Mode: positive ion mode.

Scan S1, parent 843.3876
**Minor (up to 5%)** 72.0811 84.0445 86.0965 [C5H12N+] 101.1074 121.0843 130.1060 141.1022 169.0972 235.1092 238.1197 247.1437 274.1190 311.1235 330.1456 348.1578 387.1681 420.2260
**Moderate (5 to 30%)** 70.0655 [C4H8N+] 84.0810 [C5H10N+] 136.0759 [C8H10NO+] 186.1240 [C8H16N3O2+] 217.0970 [C12H13N2O2+] 261.1237 [C14H17N2O3+] 273.1553 [C11H21N4O4+]
**Major (over 30%)** 120.0809 [C8H10N+] 129.1024
Tentative composition C39H55N8O13+. Estimated probability 0.83. Eluted at 164 s.

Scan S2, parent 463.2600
**Minor (up to 5%)** 56.0500 [C3H6N+] 60.0447 69.0701 87.0998 88.0394 [C3H6NO2+] 128.1069 130.0500 130.0863 147.1126 150.0583 [C5H12NO2S+] 156.0770 159.0919 169.1337 183.1497 197.1278 215.1388 [C10H19N2O3+] 253.1292
**Moderate (5 to 30%)** 74.0604 [C3H8NO+] 84.0446 [C4H6NO+] 84.0810 [C5H10N+] 101.0710 [C4H9N2O+] 102.0551 [C4H8NO2+] 104.0529 [C4H10NS+] 110.0713 [C5H8N3+] 120.0809 [C8H10N+] 129.1023 136.0758 [C8H10NO+] 173.1284 [C8H17N2O2+] 183.1129 [C9H15N2O2+] 187.1439 [C9H19N2O2+] 201.1235 [C9H17N2O3+] 263.1418 [C11H23N2O3S+] 296.1980 [C15H26N3O3+ (loss of C5H13NO3S)]
**Major (over 30%)** 70.0655 [C4H8N+] 72.0811 [C4H10N+] 86.0965 [C5H12N+]
Ion C20H39N4O6S+, likely [M+H]+ of C20H38N4O6S; structure open. Estimated probability 0.79. Eluted at 163 s.

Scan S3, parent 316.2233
**Minor (up to 5%)** 56.0500 60.0448 69.0702 87.1000 88.0393 101.0710 102.0551 102.0915 104.0530 114.0915 130.0864 136.0763 141.1019 147.1136 157.0614 158.1370 159.0914 169.0973 173.1291 175.1187 201.1234 245.1879
**Moderate (5 to 30%)** 70.0655 [C4H8N+] 72.0812 [C4H10N+] 84.0445 [C4H6NO+] 84.0809 [C5H10N+] 110.0714 [C5H8N3+] 120.0807 [C8H10N+ (loss of C7H20N2O4)] 129.1027 132.1022 [C6H14NO2+ (loss of C9H16N2O2)] 185.1287 [C9H17N2O2+ (loss of C6H13NO2)]
**Major (over 30%)** 86.0966 [C5H12N+] 157.1338 [C8H17N2O+ (loss of C7H13NO3)]
Tentatively Ala-Leu-Ile, CCC(C)C(NC(=O)C(CC(C)C)NC(=O)C(C)N)C(=O)O or a related isomer (C15H29N3O4, [M+H]+). Estimated probability 0.51. Eluted at 158 s.

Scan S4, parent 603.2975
**Minor (up to 5%)** 56.0500 69.0702 87.1000 88.0394 [C3H6NO2+] 129.0657 159.0765 172.0721 183.1128 [C9H15N2O2+] 185.0561 [C7H9N2O4+] 187.1445 197.1283 212.1031 215.1394 [C10H19N2O3+] 245.0771 286.1398
**Moderate (5 to 30%)** 72.0811 [C4H10N+] 74.0604 [C3H8NO+] 84.0446 [C4H6NO+] 84.0809 [C5H10N+] 101.0711 [C4H9N2O+] 102.0550 [C4H8NO2+] 110.0715 [C5H8N3+] 120.0806 [C8H10N+] 129.1022 136.0758 [C8H10NO+] 148.0608 [C5H10NO4+] 201.1240 [C9H17N2O3+] 228.1343 [C10H18N3O3+] 229.1188 [C10H17N2O4+] 263.0872 [C9H15N2O7+] 313.2236 [C15H29N4O3+] 341.2186
**Major (over 30%)** 70.0655 [C4H8N+] 86.0966 [C5H12N+] 143.1180 [C7H15N2O+] 171.1130 [C8H15N2O2+]
Tentative composition C25H43N6O11+. Estimated probability 0.71. Eluted at 156 s.

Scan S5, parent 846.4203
**Moderate (5 to 30%)** 60.0597 70.0290 [C3H4NO+] 72.0808 [C4H10N+] 74.0600 [C3H8NO+] 84.0446 [C4H6NO+] 84.0810 [C5H10N+] 101.0711 [C4H9N2O+] 110.0713 [C5H8N3+] 129.0665 [C5H9N2O2+] 129.1028 136.0761 [C8H10NO+] 169.0610 [C7H9N2O3+] 178.0619 [C8H8N3O2+] 186.0871 [C7H12N3O3+] 195.0880 [C8H11N4O2+] 201.0867 [C8H13N2O4+] 241.0815 [C10H13N2O5+] 297.1180 [C11H21O9+] 596.8409 611.1271 650.3385 836.3652
**Major (over 30%)** 70.0655 [C4H8N+] 86.0966 [C5H12N+] 173.1285 [C8H17N2O2+] 201.1237 [C9H17N2O3+]
Ion C35H60N9O15+, likely [M+H]+ of C35H59N9O15; structure open. Estimated probability 0.83. Eluted at 159 s.

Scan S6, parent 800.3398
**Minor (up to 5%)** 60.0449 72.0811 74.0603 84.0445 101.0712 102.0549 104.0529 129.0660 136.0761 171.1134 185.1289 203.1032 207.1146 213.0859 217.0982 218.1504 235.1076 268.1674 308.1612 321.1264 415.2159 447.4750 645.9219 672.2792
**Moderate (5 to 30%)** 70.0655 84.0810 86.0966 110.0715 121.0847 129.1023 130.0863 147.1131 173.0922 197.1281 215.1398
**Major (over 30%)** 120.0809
Low-mass fragments fit 173.0922 C7H13N2O3+, 147.1131 C6H15N2O2+, 130.0863 C6H12NO2+, 120.0809 C8H10N+, 110.0715 C5H8N3+, 86.0966 C5H12N+, 84.0810 C5H10N+, 70.0655 C4H8N+. Formula: undetermined. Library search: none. Eluted at 163 s.

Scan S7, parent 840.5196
**Minor (up to 5%)** 72.0812 [C4H10N+] 84.0447 [C4H6NO+] 120.0807 169.0976 197.1285 200.1396 215.1385 227.1757 243.1348 254.1483 300.1561 336.0648 351.2056 369.2130 440.2516 468.2422 517.3996 659.0444 840.5146 [precursor]
**Moderate (5 to 30%)** 84.0810 [C5H10N+] 102.0549 [C4H8NO2+] 110.0713 [C5H8N3+] 127.0867 [C6H11N2O+] 129.1024 130.0863 [C6H12NO2+] 147.1127 [C6H15N2O2+] 199.1809 [C11H23N2O+] 218.1496 [C9H20N3O3+] 256.1306 [C12H14N7+] 331.2341 [C15H31N4O4+] 397.2089 614.3510 [C27H48N7O9+]
**Major (over 30%)** 70.0655 [C4H8N+] 86.0966 [C5H12N+] 155.0817 [C7H11N2O2+] 284.1240 [C12H18N3O5+]
Ion C39H70N9O11+, likely [M+H]+ of C39H69N9O11; structure open. Estimated probability 0.75. Eluted at 162 s.

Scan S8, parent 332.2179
**Minor (up to 5%)** 72.0811 84.0446 87.0998 110.0714 128.1071 [C7H14NO+] 129.1022 130.0863 143.1180 147.1125 174.1324 202.1262 219.1340 245.1854
**Moderate (5 to 30%)** 60.0449 [C2H6NO+] 70.0655 [C4H8N+] 84.0810 [C5H10N+] 87.0555 [C3H7N2O+] 120.0809 [C8H10N+] 132.1021 [C6H14NO2+] 201.1234 [C9H17N2O3+ (loss of C6H13NO2)]
**Major (over 30%)** 86.0965 [C5H12N+] 173.1286 [C8H17N2O2+ (loss of C7H13NO3)]
Tentatively Ser-Ile-Leu, CCC(C)C(NC(=O)C(N)CO)C(=O)NC(CC(C)C)C(=O)O or a related isomer (C15H29N3O5, [M+H]+). Likely class: Carboxylic acids and derivatives. Estimated probability 0.51. Eluted at 162 s.
Possible structures for C15H29N3O5 [M+H]+ (probability): 16% Ser-Ile-Ile, CCC(C)C(NC(=O)C(NC(=O)C(N)CO)C(C)CC)C(=O)O; 10% Ser-Ile-Leu, CCC(C)C(NC(=O)C(N)CO)C(=O)NC(CC(C)C)C(=O)O; 4% Ser-Leu-Leu, CC(C)CC(NC(=O)C(CC(C)C)NC(=O)C(N)CO)C(=O)O; 4% Ser-Leu-Ile, CCC(C)C(NC(=O)C(CC(C)C)NC(=O)C(N)CO)C(=O)O; 66% not listed

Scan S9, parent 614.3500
**Minor (up to 5%)** 60.0449 87.1001 141.1021 [C7H13N2O+] 165.1026 185.1279 [C9H17N2O2+]
**Moderate (5 to 30%)** 72.0810 [C4H10N+] 74.0603 [C3H8NO+] 84.0446 [C4H6NO+] 101.0711 [C4H9N2O+] 102.0552 [C4H8NO2+] 110.0714 [C5H8N3+] 120.0809 [C8H10N+] 127.0868 [C6H11N2O+] 130.0863 [C6H12NO2+] 136.0757 [C8H10NO+] 143.1180 [C7H15N2O+] 147.1130 [C6H15N2O2+] 157.1335 [C8H17N2O+] 169.0978 [C8H13N2O2+] 171.0767 [C7H11N2O3+] 187.1086 [C8H15N2O3+] 215.1400 [C10H19N2O3+] 218.1507 [C9H20N3O3+] 256.1302 256.1665 [C12H22N3O3+] 284.1601 [C13H22N3O4+] 331.2338 [C15H31N4O4+] 355.1999 397.2083 [C18H29N4O6+] 614.3508 [precursor]
**Major (over 30%)** 70.0655 [C4H8N+] 84.0809 [C5H10N+] 86.0966 [C5H12N+] 129.1024 155.0816 [C7H11N2O2+] 284.1243 [C12H18N3O5+]
Tentative composition C27H48N7O9+. Estimated probability 0.70. Eluted at 164 s.

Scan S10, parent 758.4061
**Minor (up to 5%)** 101.0712 [C4H9N2O+] 104.0530 110.0712 [C5H8N3+] 129.0660 143.1180 158.0925 [C6H12N3O2+] 171.1134 [C8H15N2O2+] 175.1200 183.1491 186.0872 [C7H12N3O3+] 198.0856 201.1239 244.0920 286.1492 297.1178 311.1728
**Moderate (5 to 30%)** 72.0811 [C4H10N+] 84.0445 [C4H6NO+] 84.0811 [C5H10N+] 87.0554 [C3H7N2O+] 102.0554 [C4H8NO2+] 157.1336 [C8H17N2O+] 172.0721 [C6H10N3O3+] 183.1130 [C9H15N2O2+] 185.1289 [C9H17N2O2+] 197.1285 [C10H17N2O2+] 242.1503 [C11H20N3O3+] 243.1087 [C9H15N4O4+] 269.1245 314.1451 356.2189
**Major (over 30%)** 70.0655 [C4H8N+] 86.0966 [C5H12N+] 129.1023 215.1390 [C10H19N2O3+] 243.1342 [C11H19N2O4+]
Tentative composition C32H56N9O12+. Estimated probability 0.85. Eluted at 156 s.

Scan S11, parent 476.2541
**Minor (up to 5%)** 60.0449 61.0111 74.0603 [C3H8NO+] 87.0999 88.0394 101.0711 102.0551 [C4H8NO2+] 130.0864 147.1127 159.0920 183.1130 186.1237 197.1291 201.1237 243.1357 359.2107
**Moderate (5 to 30%)** 56.0500 [C3H6N+] 84.0446 [C4H6NO+] 84.0809 [C5H10N+] 110.0714 [C5H8N3+] 120.0810 [C8H10N+] 136.0759 [C8H10NO+] 157.0975 [C7H13N2O2+] 158.1008 187.1079 [C8H15N2O3+] 189.1235 [C8H17N2O3+] 203.1214 [C9H19N2OS+] 228.1349 [C10H18N3O3+] 231.1165 243.1152 [C9H17N5OS+•] 288.1375 [C12H22N3O3S+ (loss of C8H16N2O3)]
**Major (over 30%)** 70.0655 [C4H8N+] 72.0811 [C4H10N+] 86.0966 [C5H12N+] 104.0529 [C4H10NS+] 129.1023
Tentative composition C20H38N5O6S+. Estimated probability 0.55. Eluted at 157 s.

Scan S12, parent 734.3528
**Moderate (5 to 30%)** 74.0602 [C3H8NO+] 84.0445 [C4H6NO+] 84.0809 [C5H10N+] 102.0551 [C4H8NO2+] 112.0394 [C5H6NO2+] 129.1023 147.1127 [C6H15N2O2+] 153.0658 [C7H9N2O2+] 155.0816 [C7H11N2O2+] 157.1341 [C8H17N2O+] 171.0766 [C7H11N2O3+] 173.0921 [C7H13N2O3+] 183.1131 [C9H15N2O2+] 185.1279 [C9H17N2O2+] 186.0880 [C7H12N3O3+] 189.0873 [C7H13N2O4+] 199.0721 217.0821 [C8H13N2O5+] 229.1303 [C9H17N4O3+] 242.1135 [C10H16N3O4+] 245.0768 [C9H13N2O6+] 257.1247 [C10H17N4O4+] 268.0923 [C11H14N3O5+] 286.1046 288.1192 [C11H18N3O6+] 387.1506 397.1357
**Major (over 30%)** 70.0655 [C4H8N+] 72.0811 [C4H10N+] 86.0966 [C5H12N+] 88.0394 [C3H6NO2+] 169.1337 [C9H17N2O+] 197.1286 [C10H17N2O2+] 227.0664 [C9H11N2O5+] 316.1141 [C12H18N3O7+] 378.2016
Ion C30H52N7O14+, likely [M+H]+ of C30H51N7O14; structure open. A better scan would help confirm this. Estimated probability 0.75. Eluted at 153 s.

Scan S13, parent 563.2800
**Minor (up to 5%)** 147.1132 [C6H15N2O2+] 172.0604 187.1085 [C8H15N2O3+] 195.0741 [C7H12N2NaO3+] 216.0988 376.1952 404.2285
**Moderate (5 to 30%)** 56.0499 [C3H6N+] 60.0448 [C2H6NO+] 74.0603 [C3H8NO+] 87.0554 [C3H7N2O+] 101.0710 [C4H9N2O+] 102.0551 [C4H8NO2+] 104.0528 110.0716 [C5H8N3+] 120.0808 [C8H10N+] 136.0760 [C8H10NO+] 141.1024 [C7H13N2O+] 157.0613 [C6H9N2O3+] 173.1287 [C8H17N2O2+] 187.1444 [C9H19N2O2+] 197.1287 [C10H17N2O2+] 201.1229 [C9H17N2O3+] 215.1394 [C10H19N2O3+] 292.1248 [C9H18N5O6+] 365.1801 [C15H26N4NaO5+ (loss of C9H14N2O3)] 422.2008 [C17H29N5NaO6+ (loss of C7H11NO2)] 466.2276 [C19H33N5NaO7+ (loss of C5H7NO)] 519.2520
**Major (over 30%)** 70.0655 [C4H8N+] 72.0811 [C4H10N+] 84.0446 [C4H6NO+] 84.0809 [C5H10N+] 86.0965 [C5H12N+] 129.1023 563.2792 [precursor]
Tentative composition C24H40N6NaO8+. Estimated probability 0.65. Eluted at 153 s.

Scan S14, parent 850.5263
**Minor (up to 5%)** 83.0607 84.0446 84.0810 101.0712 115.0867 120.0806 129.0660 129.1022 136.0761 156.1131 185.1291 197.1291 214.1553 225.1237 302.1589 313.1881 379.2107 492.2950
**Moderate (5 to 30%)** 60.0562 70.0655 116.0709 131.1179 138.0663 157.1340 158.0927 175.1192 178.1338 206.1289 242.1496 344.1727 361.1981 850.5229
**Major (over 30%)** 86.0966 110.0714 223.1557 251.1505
Low-mass fragments fit 158.0927 C6H12N3O2+, 157.1340 C8H17N2O+, 138.0663 C6H8N3O+, 131.1179 C6H15N2O+, 116.0709 C5H10NO2+, 110.0714 C5H8N3+, 86.0966 C5H12N+, 70.0655 C4H8N+. Formula: undetermined. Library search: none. Eluted at 161 s.

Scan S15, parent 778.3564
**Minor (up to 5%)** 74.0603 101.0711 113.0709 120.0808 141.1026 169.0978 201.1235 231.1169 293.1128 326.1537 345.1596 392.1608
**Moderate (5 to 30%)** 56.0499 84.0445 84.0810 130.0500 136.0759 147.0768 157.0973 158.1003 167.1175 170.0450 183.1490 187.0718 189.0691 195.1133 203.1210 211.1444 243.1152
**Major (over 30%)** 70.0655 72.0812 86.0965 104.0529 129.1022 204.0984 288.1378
Low-mass fragments fit 170.0450 C7H8NO4+, 157.0973 C7H13N2O2+, 147.0768 C5H11N2O3+, 136.0759 C8H10NO+, 130.0500 C5H8NO3+, 86.0965 C5H12N+, 84.0810 C5H10N+, 84.0445 C4H6NO+, 72.0812 C4H10N+, 70.0655 C4H8N+, 56.0499 C3H6N+. Formula: undetermined. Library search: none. Eluted at 163 s.

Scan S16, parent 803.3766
**Minor (up to 5%)** 88.0396 [C3H6NO2+] 99.0959 101.0709 110.0715 [C5H8N3+] 116.0708 155.1185 173.0916 [C7H13N2O3+] 181.0603 [C8H9N2O3+] 221.0849 227.1050 231.1706 293.1241 298.1788 314.0982
**Moderate (5 to 30%)** 72.0810 [C4H10N+] 84.0446 [C4H6NO+] 84.0811 [C5H10N+] 102.0551 [C4H8NO2+] 115.0866 [C5H11N2O+] 127.0868 [C6H11N2O+] 129.1025 155.0819 [C7H11N2O2+] 157.0974 [C7H13N2O2+] 173.1292 [C8H17N2O2+] 185.0919 [C8H13N2O3+] 199.0726 [C9H7N6+] 217.0823 [C8H13N2O5+] 224.1024 [C10H14N3O3+] 242.1143 245.0760 280.1655 [C14H22N3O3+] 311.1357 415.2545
**Major (over 30%)** 70.0655 [C4H8N+] 86.0966 [C5H12N+] 167.0819 [C8H11N2O2+]
Tentative composition C33H55N8O15+. Likely class: Polypeptides. Estimated probability 0.88. Eluted at 159 s.

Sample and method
Source: Mus musculus
MS platform: Q Exactive
Study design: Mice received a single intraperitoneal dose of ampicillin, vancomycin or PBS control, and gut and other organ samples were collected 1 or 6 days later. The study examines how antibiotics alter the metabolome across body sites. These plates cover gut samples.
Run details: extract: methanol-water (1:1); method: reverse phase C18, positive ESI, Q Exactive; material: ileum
Dataset: ABX 3D Mouse Plates 1-16
